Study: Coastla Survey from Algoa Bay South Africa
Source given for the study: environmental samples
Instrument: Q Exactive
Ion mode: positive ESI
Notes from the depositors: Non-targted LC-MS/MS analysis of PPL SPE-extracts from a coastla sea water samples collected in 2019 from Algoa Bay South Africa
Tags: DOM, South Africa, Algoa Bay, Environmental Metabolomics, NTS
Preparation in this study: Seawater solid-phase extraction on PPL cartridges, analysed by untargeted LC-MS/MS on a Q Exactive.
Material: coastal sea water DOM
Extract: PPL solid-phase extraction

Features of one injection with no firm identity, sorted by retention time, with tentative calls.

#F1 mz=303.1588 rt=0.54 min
303.1604 88 precursor
285.1854 33
285.1490 80 C18H21O3+ loss of H2O
257.1539 54 C17H21O2+ loss of CH2O2
256.8823 30
243.1368 33
243.1027 25 C15H15O3+ loss of C3H8O
225.1279 27 C16H17O+ loss of C2H6O3
195.0996 40
183.1171 23 C14H15+
169.1013 21 C13H13+
165.0889 100
93.0705 21 C7H9+
84.9603 25
Interpretation: Tentative composition C18H23O4+. Confidence 0.82.

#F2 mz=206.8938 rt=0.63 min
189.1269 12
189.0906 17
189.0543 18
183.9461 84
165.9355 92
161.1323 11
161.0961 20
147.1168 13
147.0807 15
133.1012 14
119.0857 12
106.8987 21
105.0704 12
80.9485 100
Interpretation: Likely salt cluster ion: CHO2Cl2Na4+. This scan alone may not settle the call. Confidence 0.93.

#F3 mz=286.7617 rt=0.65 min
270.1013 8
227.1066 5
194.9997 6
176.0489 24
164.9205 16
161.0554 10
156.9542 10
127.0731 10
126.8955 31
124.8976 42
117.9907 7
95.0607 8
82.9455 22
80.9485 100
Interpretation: Reads as inorganic or metal-containing ion. This scan alone may not settle the call. Confidence 0.78.

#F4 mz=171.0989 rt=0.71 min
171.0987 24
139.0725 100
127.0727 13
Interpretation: Likely 2-N-(methoxymethyl)-1,3,5-triazine-2,4,6-triamine, COCNc1nc(N)nc(N)n1 (C5H10N6O, [M+H]+). Confidence 0.72.
Ranked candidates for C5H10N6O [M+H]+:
  2-N-(methoxymethyl)-1,3,5-triazine-2,4,6-triamine, COCNc1nc(N)nc(N)n1 72%
  something else 28%

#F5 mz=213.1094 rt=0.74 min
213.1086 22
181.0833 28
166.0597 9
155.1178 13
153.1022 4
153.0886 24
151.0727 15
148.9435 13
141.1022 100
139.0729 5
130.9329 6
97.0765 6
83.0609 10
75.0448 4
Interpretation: Tentative composition C7H13N6O2+.

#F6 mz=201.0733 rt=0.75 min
201.0735 9 precursor
151.0727 11
139.0727 100 C6H12NaO2+ loss of CH2O3
Interpretation: Tentative composition C7H14NaO5+. Confidence 0.57.

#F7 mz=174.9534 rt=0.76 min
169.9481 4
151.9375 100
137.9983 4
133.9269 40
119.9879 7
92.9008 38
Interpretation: Reads as inorganic or metal-containing ion. Confidence 0.80.

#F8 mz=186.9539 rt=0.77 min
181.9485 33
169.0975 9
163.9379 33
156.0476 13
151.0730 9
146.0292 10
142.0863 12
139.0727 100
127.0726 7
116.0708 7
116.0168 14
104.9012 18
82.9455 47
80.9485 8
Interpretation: Reads as inorganic or metal-containing ion. This scan alone may not settle the call. Confidence 0.78.
